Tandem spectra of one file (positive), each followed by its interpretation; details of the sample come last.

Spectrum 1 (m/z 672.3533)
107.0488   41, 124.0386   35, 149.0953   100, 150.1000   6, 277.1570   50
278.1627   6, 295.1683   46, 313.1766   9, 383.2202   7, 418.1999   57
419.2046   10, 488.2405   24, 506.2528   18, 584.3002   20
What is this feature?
Tentative composition C40H50NO8+. This scan alone may not settle the call. It comes off at 11.7 min.
Peak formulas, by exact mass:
  584.3002: C36H42NO6+ (loss of C4H8O2)
  506.2528: C30H36NO6+
  488.2405: C30H34NO5+
  418.1999: C26H28NO4+
  383.2202: C24H31O4+
  313.1766: C20H25O3+
  295.1683: C20H23O2+
  277.1570: C20H21O+
  149.0953: C10H13O+
  107.0488: C7H7O+

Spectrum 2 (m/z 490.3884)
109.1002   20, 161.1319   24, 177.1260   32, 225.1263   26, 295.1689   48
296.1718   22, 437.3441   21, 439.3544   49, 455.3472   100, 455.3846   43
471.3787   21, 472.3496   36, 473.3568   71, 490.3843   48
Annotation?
The ion is C30H52NO4+. It comes off at 11.6 min.

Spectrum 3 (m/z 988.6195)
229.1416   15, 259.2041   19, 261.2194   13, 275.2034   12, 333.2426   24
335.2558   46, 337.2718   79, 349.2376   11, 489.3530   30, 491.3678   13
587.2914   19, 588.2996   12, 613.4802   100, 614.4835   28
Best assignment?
Unknown. It comes off at 11.6 min.

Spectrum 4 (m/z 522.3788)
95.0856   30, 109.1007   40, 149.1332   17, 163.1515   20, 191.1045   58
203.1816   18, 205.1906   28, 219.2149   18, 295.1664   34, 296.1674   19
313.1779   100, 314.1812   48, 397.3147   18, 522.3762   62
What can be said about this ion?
Tentative composition C30H52NO6+. Some main peaks are unassigned, so the spectrum may be mixed. It comes off at 11.9 min.

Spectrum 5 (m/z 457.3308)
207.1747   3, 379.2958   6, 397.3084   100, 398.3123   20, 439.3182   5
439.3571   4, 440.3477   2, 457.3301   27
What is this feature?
Precursor loses C2H4O2 to 397.3084. Formula candidates: C29H45O4+ (score 0.92, explains 55%). Under C29H45O4+: fragment formulas: 439.3182 C29H43O3+, 397.3084 C27H41O2+, 379.2958 C27H39O+. It comes off at 11.6 min.

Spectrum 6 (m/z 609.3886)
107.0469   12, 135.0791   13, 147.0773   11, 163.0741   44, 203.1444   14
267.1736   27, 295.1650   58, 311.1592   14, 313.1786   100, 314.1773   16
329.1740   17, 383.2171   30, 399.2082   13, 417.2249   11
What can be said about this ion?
No confident match or formula. It comes off at 12.0 min.

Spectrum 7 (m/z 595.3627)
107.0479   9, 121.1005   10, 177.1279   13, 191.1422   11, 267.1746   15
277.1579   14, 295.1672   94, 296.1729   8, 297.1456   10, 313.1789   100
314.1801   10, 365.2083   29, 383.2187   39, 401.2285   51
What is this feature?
Tentative composition C36H51O7+. It comes off at 11.6 min.
Peak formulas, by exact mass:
  401.2285: C24H33O5+
  383.2187: C24H31O4+
  365.2083: C24H29O3+
  313.1789: C20H25O3+
  297.1456: C19H21O3+
  295.1672: C20H23O2+
  277.1579: C20H21O+
  191.1422: C13H19O+
  107.0479: C7H7O+

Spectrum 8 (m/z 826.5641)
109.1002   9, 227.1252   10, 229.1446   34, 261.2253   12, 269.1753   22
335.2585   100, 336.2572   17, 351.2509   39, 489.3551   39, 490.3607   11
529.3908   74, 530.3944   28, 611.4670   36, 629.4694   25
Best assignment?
Low-mass fragments fit 109.1002 C8H13+. It comes off at 11.9 min.

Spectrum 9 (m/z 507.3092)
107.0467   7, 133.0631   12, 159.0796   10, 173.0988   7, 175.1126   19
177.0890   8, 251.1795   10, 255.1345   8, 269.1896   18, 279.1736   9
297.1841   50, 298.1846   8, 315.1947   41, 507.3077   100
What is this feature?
Tentative composition C32H43O5+. This scan alone may not settle the call. It comes off at 11.9 min.
Peak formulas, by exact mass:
  507.3077: C32H43O5+ precursor
  315.1947: C20H27O3+
  297.1841: C20H25O2+
  279.1736: C20H23O+
  269.1896: C19H25O+
  159.0796: C11H11O+
  133.0631: C9H9O+

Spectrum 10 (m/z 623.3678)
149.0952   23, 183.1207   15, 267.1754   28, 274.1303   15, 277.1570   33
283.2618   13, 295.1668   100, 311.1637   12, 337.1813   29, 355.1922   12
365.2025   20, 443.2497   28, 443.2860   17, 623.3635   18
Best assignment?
Tentative composition C36H51N2O7+. It comes off at 11.6 min.
Peak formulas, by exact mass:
  623.3635: C36H51N2O7+ precursor
  443.2497: C25H35N2O5+
  355.1922: C25H25NO+•
  337.1813: C25H23N+•
  311.1637: C20H23O3+
  295.1668: C20H23O2+
  283.2618: C18H35O2+
  277.1570: C20H21O+
  274.1303: C15H18N2O3+•
  149.0952: C10H13O+

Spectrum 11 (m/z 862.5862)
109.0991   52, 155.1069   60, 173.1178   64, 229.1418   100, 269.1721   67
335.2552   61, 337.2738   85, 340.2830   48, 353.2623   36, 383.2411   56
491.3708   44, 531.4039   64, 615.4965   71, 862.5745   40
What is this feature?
Unassigned. It comes off at 11.8 min.

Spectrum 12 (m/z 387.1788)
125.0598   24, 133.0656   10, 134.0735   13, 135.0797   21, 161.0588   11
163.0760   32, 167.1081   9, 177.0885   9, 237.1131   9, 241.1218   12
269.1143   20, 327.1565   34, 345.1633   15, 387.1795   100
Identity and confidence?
Tentative composition C22H27O6+. It comes off at 11.9 min.

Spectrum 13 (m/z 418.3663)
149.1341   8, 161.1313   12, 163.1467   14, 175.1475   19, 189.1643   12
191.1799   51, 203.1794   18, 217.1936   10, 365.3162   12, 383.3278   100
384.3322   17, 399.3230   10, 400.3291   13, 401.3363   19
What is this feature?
Tentative composition C27H48NO2+. This ion alone may not settle the call. It comes off at 11.7 min.
Peak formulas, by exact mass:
  383.3278: C27H43O+ (loss of H2O + NH3)
  217.1936: C16H25+
  175.1475: C13H19+
  163.1467: C12H19+

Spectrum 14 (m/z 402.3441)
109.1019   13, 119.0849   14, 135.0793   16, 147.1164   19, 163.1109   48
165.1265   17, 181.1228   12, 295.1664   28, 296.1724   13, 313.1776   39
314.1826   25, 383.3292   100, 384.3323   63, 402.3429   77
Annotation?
C27H45O2+; most likely C27H44O2 as [M+H]+. No structure assigned. What was isolated is the M+1 isotope of that ion. It comes off at 11.5 min.

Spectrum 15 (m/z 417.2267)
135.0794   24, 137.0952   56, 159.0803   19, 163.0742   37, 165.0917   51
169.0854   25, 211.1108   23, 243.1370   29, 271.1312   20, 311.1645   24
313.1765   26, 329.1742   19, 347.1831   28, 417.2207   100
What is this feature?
Low-mass fragments fit 169.0854 C9H13O3+, 137.0952 C9H13O+. It comes off at 11.9 min.

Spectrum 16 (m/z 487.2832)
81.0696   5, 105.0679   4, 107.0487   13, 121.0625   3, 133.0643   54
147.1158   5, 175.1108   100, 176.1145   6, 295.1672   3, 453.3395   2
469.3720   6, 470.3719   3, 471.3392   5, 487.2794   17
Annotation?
Tentative composition C32H39O4+. It comes off at 11.6 min.
Peak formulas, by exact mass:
  487.2794: C32H39O4+ precursor
  175.1108: C12H15O+
  147.1158: C11H15+
  133.0643: C9H9O+
  107.0487: C7H7O+
  81.0696: C6H9+

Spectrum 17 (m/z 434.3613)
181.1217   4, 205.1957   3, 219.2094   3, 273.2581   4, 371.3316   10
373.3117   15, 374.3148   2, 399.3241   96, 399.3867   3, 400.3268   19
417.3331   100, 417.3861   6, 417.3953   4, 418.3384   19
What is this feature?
Tentative composition C27H48NO3+. This ion alone may not settle the call. It comes off at 11.6 min.
Peak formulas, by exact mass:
  417.3331: C27H45O3+ (loss of NH3)
  399.3241: C27H43O2+ (loss of H2O + NH3)

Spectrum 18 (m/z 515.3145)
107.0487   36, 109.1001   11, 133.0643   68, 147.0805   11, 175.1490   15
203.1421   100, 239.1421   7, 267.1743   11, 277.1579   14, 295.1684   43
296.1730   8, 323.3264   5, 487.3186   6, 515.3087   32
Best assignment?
Tentative composition C34H43O4+. This ion alone may not settle the call. It comes off at 11.9 min.
Peak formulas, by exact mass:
  515.3087: C34H43O4+ precursor
  487.3186: C33H43O3+ (loss of CO)
  295.1684: C20H23O2+
  277.1579: C20H21O+
  239.1421: C17H19O+
  203.1421: C14H19O+
  147.0805: C10H11O+
  133.0643: C9H9O+
  109.1001: C8H13+
  107.0487: C7H7O+

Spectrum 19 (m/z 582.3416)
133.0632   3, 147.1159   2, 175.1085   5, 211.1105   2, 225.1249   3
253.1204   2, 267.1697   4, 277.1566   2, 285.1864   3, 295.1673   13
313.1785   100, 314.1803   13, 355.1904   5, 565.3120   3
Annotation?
C34H48NO7+; most likely C34H44O7 as [M+NH4]+. No structure assigned. Likely class: Prenol lipids. It comes off at 11.5 min.
Peak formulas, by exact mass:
  313.1785: C20H25O3+
  295.1673: C20H23O2+

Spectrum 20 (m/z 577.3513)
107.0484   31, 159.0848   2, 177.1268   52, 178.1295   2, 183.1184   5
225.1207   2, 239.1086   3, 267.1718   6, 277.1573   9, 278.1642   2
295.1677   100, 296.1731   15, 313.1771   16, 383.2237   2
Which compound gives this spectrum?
Tentative composition C36H49O6+. It comes off at 11.6 min.
Peak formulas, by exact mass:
  313.1771: C20H25O3+
  295.1677: C20H23O2+
  277.1573: C20H21O+
  267.1718: C19H23O+
  177.1268: C12H17O+
  107.0484: C7H7O+

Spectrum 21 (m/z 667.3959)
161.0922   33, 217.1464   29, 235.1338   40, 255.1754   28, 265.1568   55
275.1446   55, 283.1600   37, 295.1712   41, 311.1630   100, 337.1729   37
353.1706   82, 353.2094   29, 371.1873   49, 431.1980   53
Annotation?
Unassigned. It comes off at 11.6 min.

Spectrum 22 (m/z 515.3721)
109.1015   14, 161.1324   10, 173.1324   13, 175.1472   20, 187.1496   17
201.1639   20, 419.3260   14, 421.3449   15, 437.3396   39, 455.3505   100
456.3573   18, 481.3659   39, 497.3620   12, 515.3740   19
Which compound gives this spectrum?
Tentative composition C32H51O5+. This scan alone may not settle the call. It comes off at 11.6 min.
Peak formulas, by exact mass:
  515.3740: C32H51O5+ precursor
  497.3620: C32H49O4+ (loss of H2O)
  456.3573: C30H48O3+•
  455.3505: C30H47O3+ (loss of C2H4O2)
  437.3396: C30H45O2+ (loss of C2H6O3)
  421.3449: C30H45O+ (loss of C2H6O4)
  175.1472: C13H19+
  173.1324: C13H17+
  109.1015: C8H13+

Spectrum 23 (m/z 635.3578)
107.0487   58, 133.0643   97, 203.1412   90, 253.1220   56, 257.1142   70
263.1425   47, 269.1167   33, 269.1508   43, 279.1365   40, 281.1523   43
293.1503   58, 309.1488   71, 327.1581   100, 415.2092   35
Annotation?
Low-mass fragments fit 107.0487 C7H7O+. It comes off at 11.5 min.

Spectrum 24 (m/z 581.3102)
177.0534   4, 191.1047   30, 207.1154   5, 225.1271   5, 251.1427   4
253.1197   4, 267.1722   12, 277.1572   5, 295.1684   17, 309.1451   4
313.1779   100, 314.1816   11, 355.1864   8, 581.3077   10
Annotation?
C34H45O8+; most likely C34H44O8 as [M+H]+. No structure assigned. It comes off at 11.8 min.
Peak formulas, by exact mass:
  581.3077: C34H45O8+ precursor
  313.1779: C20H25O3+
  295.1684: C20H23O2+
  277.1572: C20H21O+
  267.1722: C19H23O+
  253.1197: C17H17O2+
  251.1427: C18H19O+
  225.1271: C16H17O+
  207.1154: C16H15+
  191.1047: C12H15O2+
  177.0534: C10H9O3+

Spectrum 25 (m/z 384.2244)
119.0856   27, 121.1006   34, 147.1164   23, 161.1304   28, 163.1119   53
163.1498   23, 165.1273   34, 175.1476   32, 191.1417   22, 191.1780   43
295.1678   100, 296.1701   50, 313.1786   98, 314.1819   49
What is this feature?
Low-mass fragments fit 147.1164 C11H15+, 119.0856 C9H11+. It comes off at 11.6 min.

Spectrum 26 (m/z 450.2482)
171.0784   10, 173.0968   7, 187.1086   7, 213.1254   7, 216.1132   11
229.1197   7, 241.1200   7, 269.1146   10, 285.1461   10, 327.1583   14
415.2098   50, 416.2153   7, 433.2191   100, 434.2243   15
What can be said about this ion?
Tentative composition C24H36NO7+. It comes off at 11.5 min.
Candidates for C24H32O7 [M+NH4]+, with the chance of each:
  0.19 Schizandrin, COc1cc2c(c(OC)c1OC)-c1c(cc(OC)c(OC)c1OC)CC(C)(O)C(C)C2
  0.81 not listed
Peak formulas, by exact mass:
  433.2191: C24H33O7+ (loss of NH3)
  415.2098: C24H31O6+ (loss of H2O + NH3)
  285.1461: C18H21O3+
  241.1200: C16H17O2+
  216.1132: C14H16O2+•
  213.1254: C15H17O+

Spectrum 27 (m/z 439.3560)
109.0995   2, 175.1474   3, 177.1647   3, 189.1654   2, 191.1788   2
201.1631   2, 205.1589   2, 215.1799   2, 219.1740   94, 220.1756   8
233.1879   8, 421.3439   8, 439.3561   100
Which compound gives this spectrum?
C30H47O2+; most likely C30H46O2 as [M+H]+. No structure assigned. Likely class: Prenol lipids. It comes off at 11.8 min.
Peak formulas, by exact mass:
  439.3561: C30H47O2+ precursor
  421.3439: C30H45O+ (loss of H2O)
  233.1879: C16H25O+
  219.1740: C15H23O+

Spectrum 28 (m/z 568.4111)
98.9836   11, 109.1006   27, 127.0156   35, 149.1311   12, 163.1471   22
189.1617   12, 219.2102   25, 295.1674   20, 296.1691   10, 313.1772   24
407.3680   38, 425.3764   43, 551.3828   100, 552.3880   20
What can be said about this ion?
Precursor loses NH3 to 551.3828. Low-mass fragments fit 163.1471 C12H19+, 149.1311 C11H17+, 109.1006 C8H13+. It comes off at 11.7 min.

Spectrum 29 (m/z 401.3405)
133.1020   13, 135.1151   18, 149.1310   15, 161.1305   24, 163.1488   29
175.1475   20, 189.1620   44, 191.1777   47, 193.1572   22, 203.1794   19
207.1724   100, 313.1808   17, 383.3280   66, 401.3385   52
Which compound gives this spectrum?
C27H45O2+; most likely C27H44O2 as [M+H]+. No structure assigned. It comes off at 11.9 min.
Candidates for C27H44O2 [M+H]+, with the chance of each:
  0.10 CC1(C)C(O)CCC2(C)C1CCC1(C)C2CCC2C1(C)CCC1(C)CCC3OC321
  0.09 CC12CCC(=O)C1C1CCC3C4(C)CCC(O)C(C)(C)C4CCC3(C)C1(C)CC2
  0.81 not listed
Peak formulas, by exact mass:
  401.3385: C27H45O2+ precursor
  383.3280: C27H43O+ (loss of H2O)
  207.1724: C14H23O+
  193.1572: C13H21O+
  191.1777: C14H23+
  189.1620: C14H21+
  175.1475: C13H19+
  149.1310: C11H17+
  135.1151: C10H15+

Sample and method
Organism: Euphorbia amygdaloides
MS platform: Maxis II q-TOF
Preparation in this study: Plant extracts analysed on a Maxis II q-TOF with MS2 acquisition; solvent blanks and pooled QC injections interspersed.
Data set: Various plant parts
Keywords: Euphorbia, LC-MS
